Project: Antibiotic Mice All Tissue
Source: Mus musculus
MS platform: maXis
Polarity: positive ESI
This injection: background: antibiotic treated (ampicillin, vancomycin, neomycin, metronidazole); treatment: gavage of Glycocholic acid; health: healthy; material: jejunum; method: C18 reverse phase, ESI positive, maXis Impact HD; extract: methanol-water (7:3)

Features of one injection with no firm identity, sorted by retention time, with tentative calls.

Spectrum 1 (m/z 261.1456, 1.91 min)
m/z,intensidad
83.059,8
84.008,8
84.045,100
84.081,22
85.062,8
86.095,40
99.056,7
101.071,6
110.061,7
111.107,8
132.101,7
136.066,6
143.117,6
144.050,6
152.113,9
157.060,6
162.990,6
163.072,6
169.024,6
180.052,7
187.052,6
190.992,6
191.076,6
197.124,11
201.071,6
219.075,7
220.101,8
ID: C11H21N2O5+; most likely C11H20N2O5 as [M+H]+. No structure assigned.
Peak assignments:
- m/z 163.072 C5H11N2O4+ loss of C6H10O
- m/z 157.060 C6H9N2O3+
- m/z 143.117 C7H15N2O+
- m/z 132.101 C6H14NO2+
- m/z 110.061 C6H8NO+
- m/z 101.071 C4H9N2O+
- m/z 99.056 C4H7N2O+
- m/z 86.095 C5H12N+
- m/z 84.081 C5H10N+
- m/z 84.045 C4H6NO+
- m/z 84.008 C3H2NO2+
- m/z 83.059 C4H7N2+
Chance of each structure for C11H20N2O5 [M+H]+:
- 5% gamma-Glu-Ile, CCC(C)C(NC(=O)CCC(N)C(=O)O)C(=O)O
- 4% Glu-Leu, CC(C)CC(NC(=O)C(N)CCC(=O)O)C(=O)O
- 3% gamma-Glutamylleucine, CC(C)CC(NC(=O)CCC(N)C(=O)O)C(=O)O
- 88% other

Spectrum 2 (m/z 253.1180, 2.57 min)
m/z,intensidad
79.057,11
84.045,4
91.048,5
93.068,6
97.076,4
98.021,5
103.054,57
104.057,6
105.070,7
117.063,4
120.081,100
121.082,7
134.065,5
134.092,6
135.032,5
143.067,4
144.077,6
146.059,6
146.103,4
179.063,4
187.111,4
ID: Tentatively H-Phe-Ser-OH, NC(Cc1ccccc1)C(=O)NC(CO)C(=O)O or a related isomer (C12H16N2O4, [M+H]+).
Peak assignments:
- m/z 146.059 C9H8NO+
- m/z 120.081 C8H10N+
- m/z 105.070 C8H9+
- m/z 103.054 C8H7+
- m/z 97.076 C5H9N2+
- m/z 91.048 C2H7N2O2+
- m/z 84.045 C4H6NO+
Chance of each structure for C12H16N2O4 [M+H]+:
- 41% H-Phe-Ser-OH, NC(Cc1ccccc1)C(=O)NC(CO)C(=O)O
- 59% other

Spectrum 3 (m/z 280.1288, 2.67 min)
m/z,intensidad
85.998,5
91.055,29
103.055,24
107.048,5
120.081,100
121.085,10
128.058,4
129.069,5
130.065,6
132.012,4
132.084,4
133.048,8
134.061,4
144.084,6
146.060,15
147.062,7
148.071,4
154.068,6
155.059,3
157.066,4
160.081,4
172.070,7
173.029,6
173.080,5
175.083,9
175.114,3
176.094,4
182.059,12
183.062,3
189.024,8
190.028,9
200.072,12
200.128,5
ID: Likely asparaginyl-phenylalanine, NC(=O)CC(N)C(=O)NC(Cc1ccccc1)C(=O)O or a close isomer (C13H17N3O4, [M+H]+). Class: Carboxylic acids and derivatives.
Peak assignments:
- m/z 200.072 C12H10NO2+ loss of CH8N2O2
- m/z 182.059 C12H8NO+ loss of CH10N2O3
- m/z 173.080 C8H13O4+
- m/z 172.070 C6H10N3O3+
- m/z 148.071 C4H10N3O3+
- m/z 146.060 C9H8NO+
- m/z 130.065 C9H8N+
- m/z 129.069 C10H9+
- m/z 120.081 C8H10N+
- m/z 107.048 C7H7O+
- m/z 103.055 C8H7+
- m/z 91.055 C7H7+
Chance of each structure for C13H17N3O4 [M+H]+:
- 26% asparaginyl-phenylalanine, NC(=O)CC(N)C(=O)NC(Cc1ccccc1)C(=O)O
- 9% NC(=O)C(Cc1ccccc1)NC(=O)C(N)CC(=O)O
- 65% other

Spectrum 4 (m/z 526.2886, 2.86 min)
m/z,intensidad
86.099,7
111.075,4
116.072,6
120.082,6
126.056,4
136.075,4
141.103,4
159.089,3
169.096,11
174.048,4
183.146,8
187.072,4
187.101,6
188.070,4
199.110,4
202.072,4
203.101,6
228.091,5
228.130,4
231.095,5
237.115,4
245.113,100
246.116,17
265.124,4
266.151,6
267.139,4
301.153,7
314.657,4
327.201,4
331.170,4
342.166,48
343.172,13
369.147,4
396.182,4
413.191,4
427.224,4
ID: Tentative composition C24H40N5O8+. This scan alone may not settle the call.
Peak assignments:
- m/z 413.191 C19H29N2O8+
- m/z 342.166 C15H24N3O6+
- m/z 267.139 C18H19O2+
- m/z 245.113 C10H17N2O5+
- m/z 237.115 C14H13N4+
- m/z 199.110 C14H15O+
- m/z 169.096 C8H13N2O2+
- m/z 141.103 C7H13N2O+
- m/z 136.075 C8H10NO+
- m/z 120.082 C8H10N+
- m/z 116.072 C5H10NO2+
Chance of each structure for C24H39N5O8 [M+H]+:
- 13% CCC(C)C(N)C(=O)NC(C)C(=O)N1CCCC1C(=O)N1CCCC1C(=O)NC(CCC(=O)O)C(=O)O
- 3% CCC(C)C(NC(=O)C(C)N)C(=O)N1CCCC1C(=O)N1CCCC1C(=O)NC(CCC(=O)O)C(=O)O (in silico)
- 84% other

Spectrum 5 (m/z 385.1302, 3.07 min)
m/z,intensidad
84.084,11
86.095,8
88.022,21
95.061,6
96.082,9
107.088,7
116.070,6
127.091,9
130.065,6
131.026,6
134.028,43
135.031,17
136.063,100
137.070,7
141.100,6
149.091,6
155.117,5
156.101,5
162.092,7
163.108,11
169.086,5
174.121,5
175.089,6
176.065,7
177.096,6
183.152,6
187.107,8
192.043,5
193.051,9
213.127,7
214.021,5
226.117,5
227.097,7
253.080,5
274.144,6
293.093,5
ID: Tentatively S-adenosylhomocysteine, Nc1ncnc2c1ncn2C1OC(CSCCC(N)C(=O)O)C(O)C1O (C14H20N6O5S, [M+H]+). Class: 5'-deoxyribonucleosides.
Peak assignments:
- m/z 293.093 C9H17N4O5S+ loss of C5H4N2
- m/z 253.080 C11H13N2O5+
- m/z 227.097 C9H15N4OS+
- m/z 214.021 C5H4N5O5+
- m/z 187.107 C8H15N2O3+
- m/z 175.089 C7H15N2OS+
- m/z 163.108 C6H15N2O3+
- m/z 162.092 C10H12NO+
- m/z 156.101 C8H14NO2+
- m/z 155.117 C8H15N2O+
- m/z 149.091 C5H13N2O3+
- m/z 137.070 C7H9N2O+
- m/z 134.028 C4H8NO2S+
- m/z 130.065 C9H8N+
- m/z 116.070 C5H10NO2+
- m/z 96.082 C6H10N+
- m/z 95.061 C5H7N2+
- m/z 88.022 C3H6NS+
- m/z 86.095 C5H12N+
Chance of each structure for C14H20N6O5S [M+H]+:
- 58% S-adenosylhomocysteine, Nc1ncnc2c1ncn2C1OC(CSCCC(N)C(=O)O)C(O)C1O
- 42% other

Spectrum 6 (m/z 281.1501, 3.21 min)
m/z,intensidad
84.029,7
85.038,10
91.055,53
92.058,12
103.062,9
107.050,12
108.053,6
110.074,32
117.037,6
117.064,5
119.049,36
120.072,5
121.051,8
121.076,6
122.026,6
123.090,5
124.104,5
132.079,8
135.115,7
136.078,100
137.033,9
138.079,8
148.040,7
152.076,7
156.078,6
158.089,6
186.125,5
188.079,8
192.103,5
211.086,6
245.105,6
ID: C14H21N2O4+; most likely C14H20N2O4 as [M+H]+. No structure assigned.
Peak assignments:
- m/z 211.086 C13H11N2O+ loss of CH10O3
- m/z 192.103 C11H14NO2+ loss of C3H7NO2
- m/z 148.040 C8H6NO2+
- m/z 137.033 C6H5N2O2+
- m/z 135.115 C10H15+
- m/z 132.079 C9H10N+
- m/z 123.090 C7H11N2+
- m/z 121.076 C7H9N2+
- m/z 119.049 C8H7O+
- m/z 107.050 C7H7O+
- m/z 91.055 C7H7+
- m/z 85.038 C3H5N2O+

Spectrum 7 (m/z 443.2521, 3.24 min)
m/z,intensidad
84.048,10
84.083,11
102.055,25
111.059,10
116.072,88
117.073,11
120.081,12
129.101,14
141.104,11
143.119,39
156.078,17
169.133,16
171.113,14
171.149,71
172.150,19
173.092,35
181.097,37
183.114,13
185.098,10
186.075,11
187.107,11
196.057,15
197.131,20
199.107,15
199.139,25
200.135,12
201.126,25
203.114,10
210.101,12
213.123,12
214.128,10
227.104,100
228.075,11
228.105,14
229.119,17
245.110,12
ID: C20H35N4O7+; most likely C20H34N4O7 as [M+H]+. No structure assigned. This scan alone may not settle the call.
Peak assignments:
- m/z 229.119 C10H17N2O4+
- m/z 228.075 C12H10N3O2+
- m/z 227.104 C10H15N2O4+
- m/z 213.123 C10H17N2O3+
- m/z 210.101 C13H12N3+
- m/z 203.114 C7H15N4O3+
- m/z 201.126 C14H17O+
- m/z 199.107 C9H15N2O3+
- m/z 197.131 C15H17+
- m/z 196.057 C4H10N3O6+
- m/z 187.107 C8H15N2O3+
- m/z 186.075 C8H12NO4+
- m/z 183.114 C9H15N2O2+
- m/z 181.097 C9H13N2O2+
- m/z 173.092 C7H13N2O3+
- m/z 171.149 C9H19N2O+
- m/z 171.113 C8H15N2O2+
- m/z 169.133 C9H17N2O+
- m/z 143.119 C7H15N2O+
- m/z 141.104 C7H13N2O+
- m/z 129.101 C6H13N2O+
- m/z 120.081 C8H10N+
- m/z 116.072 C5H10NO2+
- m/z 102.055 C4H8NO2+
Chance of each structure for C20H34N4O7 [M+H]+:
- 10% CC(C)C(N)C(=O)NC(C(=O)NC(CCC(=O)O)C(=O)N1CCCC1C(=O)O)C(C)C (in silico)
- 3% CCC(C)C(NC(=O)C(C)(C)N)C(=O)NC(CCC(=O)O)C(=O)N1CCCC1C(=O)O (in silico)
- 87% other

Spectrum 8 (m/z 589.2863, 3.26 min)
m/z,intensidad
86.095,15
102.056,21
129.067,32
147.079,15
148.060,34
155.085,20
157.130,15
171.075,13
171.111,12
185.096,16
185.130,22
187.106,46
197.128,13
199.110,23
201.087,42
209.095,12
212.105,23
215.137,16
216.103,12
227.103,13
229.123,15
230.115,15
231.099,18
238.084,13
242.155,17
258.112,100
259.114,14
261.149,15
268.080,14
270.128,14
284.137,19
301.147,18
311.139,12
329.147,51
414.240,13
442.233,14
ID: Low-mass fragments fit 102.056 C4H8NO2+, 86.095 C5H12N+.

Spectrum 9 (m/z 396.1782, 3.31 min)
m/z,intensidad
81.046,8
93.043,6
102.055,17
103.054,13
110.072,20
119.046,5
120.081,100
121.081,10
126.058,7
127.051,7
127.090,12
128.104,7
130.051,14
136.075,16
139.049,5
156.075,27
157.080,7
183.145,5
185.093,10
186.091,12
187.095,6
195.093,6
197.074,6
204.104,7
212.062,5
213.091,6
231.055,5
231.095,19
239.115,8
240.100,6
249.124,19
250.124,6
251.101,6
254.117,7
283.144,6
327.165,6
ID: Low-mass fragments fit 102.055 C4H8NO2+, 81.046 C4H5N2+. Formula candidates: C15H30N3O7S+ 0.08.

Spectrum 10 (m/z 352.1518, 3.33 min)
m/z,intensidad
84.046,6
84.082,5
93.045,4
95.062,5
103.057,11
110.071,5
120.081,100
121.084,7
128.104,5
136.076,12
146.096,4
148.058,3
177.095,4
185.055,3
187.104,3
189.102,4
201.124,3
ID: Low-mass fragments fit 95.062 C5H7N2+, 84.046 C4H6NO+.

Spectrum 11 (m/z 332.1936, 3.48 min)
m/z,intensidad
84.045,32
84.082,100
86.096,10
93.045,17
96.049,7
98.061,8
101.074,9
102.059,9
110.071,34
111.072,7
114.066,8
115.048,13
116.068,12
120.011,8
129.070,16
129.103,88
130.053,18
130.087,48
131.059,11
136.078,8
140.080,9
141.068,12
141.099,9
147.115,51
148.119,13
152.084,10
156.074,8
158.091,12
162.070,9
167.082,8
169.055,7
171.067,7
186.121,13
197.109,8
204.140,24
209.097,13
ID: Low-mass fragments fit 115.048 C4H7N2O2+, 86.096 C5H12N+, 84.082 C5H10N+, 84.045 C4H6NO+. Often a marker: 84.082 (lysine or pipecolate immonium), 84.045 (glutamate or glutamine fragment); isomers are possible. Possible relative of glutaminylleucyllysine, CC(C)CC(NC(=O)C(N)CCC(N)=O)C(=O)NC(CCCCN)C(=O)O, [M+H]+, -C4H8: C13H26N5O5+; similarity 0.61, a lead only.

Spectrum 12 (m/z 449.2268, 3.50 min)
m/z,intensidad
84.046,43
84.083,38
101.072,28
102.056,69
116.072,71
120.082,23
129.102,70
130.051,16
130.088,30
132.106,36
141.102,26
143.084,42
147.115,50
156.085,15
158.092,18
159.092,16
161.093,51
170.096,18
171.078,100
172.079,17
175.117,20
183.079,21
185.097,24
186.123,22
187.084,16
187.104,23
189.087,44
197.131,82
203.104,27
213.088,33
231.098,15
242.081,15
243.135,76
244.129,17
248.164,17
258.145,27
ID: Tentative composition C18H33N4O9+.
Peak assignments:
- m/z 258.145 C11H20N3O4+
- m/z 248.164 C15H22NO2+
- m/z 244.129 C10H18N3O4+
- m/z 242.081 C14H12NO3+
- m/z 231.098 C9H15N2O5+
- m/z 203.104 C8H15N2O4+
- m/z 189.087 C7H13N2O4+
- m/z 187.084 C6H11N4O3+
- m/z 186.123 C8H16N3O2+
- m/z 185.097 C13H13O+
- m/z 183.079 C13H11O+
- m/z 175.117 C6H15N4O2+
- m/z 171.078 C7H11N2O3+
- m/z 170.096 C12H12N+
- m/z 161.093 C6H13N2O3+
- m/z 159.092 C10H11N2+
- m/z 158.092 C6H12N3O2+
- m/z 147.115 C6H15N2O2+
- m/z 143.084 C11H11+
- m/z 141.102 C7H13N2O+
- m/z 130.051 C5H8NO3+
- m/z 129.102 C6H13N2O+
- m/z 120.082 C8H10N+
- m/z 116.072 C5H10NO2+
- m/z 102.056 C4H8NO2+
- m/z 101.072 C4H9N2O+
- m/z 84.083 C5H10N+
- m/z 84.046 C4H6NO+

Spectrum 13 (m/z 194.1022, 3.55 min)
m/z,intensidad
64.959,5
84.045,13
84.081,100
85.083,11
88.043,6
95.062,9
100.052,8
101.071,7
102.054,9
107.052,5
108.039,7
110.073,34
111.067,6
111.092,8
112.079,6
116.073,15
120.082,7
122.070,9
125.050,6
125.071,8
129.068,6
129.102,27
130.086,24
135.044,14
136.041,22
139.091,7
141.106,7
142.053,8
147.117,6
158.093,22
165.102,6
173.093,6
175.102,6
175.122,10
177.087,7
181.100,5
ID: Losses from the precursor: CH2O2 + H2O to 130.086. Low-mass fragments fit 102.054 C4H8NO2+, 101.071 C4H9N2O+, 84.081 C5H10N+. Often a marker: 84.081 (lysine or pipecolate immonium); isomers are possible.

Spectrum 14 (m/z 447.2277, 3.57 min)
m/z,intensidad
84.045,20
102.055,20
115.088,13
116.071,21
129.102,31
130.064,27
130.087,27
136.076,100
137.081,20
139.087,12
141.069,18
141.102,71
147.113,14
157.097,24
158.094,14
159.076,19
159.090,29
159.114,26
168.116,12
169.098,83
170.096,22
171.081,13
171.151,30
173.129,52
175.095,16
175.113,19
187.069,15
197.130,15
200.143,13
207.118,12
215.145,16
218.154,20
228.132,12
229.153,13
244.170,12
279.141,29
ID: Low-mass fragments fit 116.071 C5H10NO2+, 115.088 C5H11N2O+, 102.055 C4H8NO2+, 84.045 C4H6NO+. Often a marker: 84.045 (glutamate or glutamine fragment); isomers are possible. Formula candidates: C27H31N2O4+ 0.10.

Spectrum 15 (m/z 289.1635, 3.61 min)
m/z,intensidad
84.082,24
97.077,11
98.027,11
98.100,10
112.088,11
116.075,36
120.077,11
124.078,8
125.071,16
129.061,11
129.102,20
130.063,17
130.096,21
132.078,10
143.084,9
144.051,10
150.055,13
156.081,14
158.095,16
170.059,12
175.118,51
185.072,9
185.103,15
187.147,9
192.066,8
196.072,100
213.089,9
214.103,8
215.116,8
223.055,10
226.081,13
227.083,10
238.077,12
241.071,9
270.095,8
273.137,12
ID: Low-mass fragments fit 130.096 C5H12N3O+, 97.077 C5H9N2+, 84.082 C5H10N+. Often a marker: 84.082 (lysine or pipecolate immonium); isomers are possible.
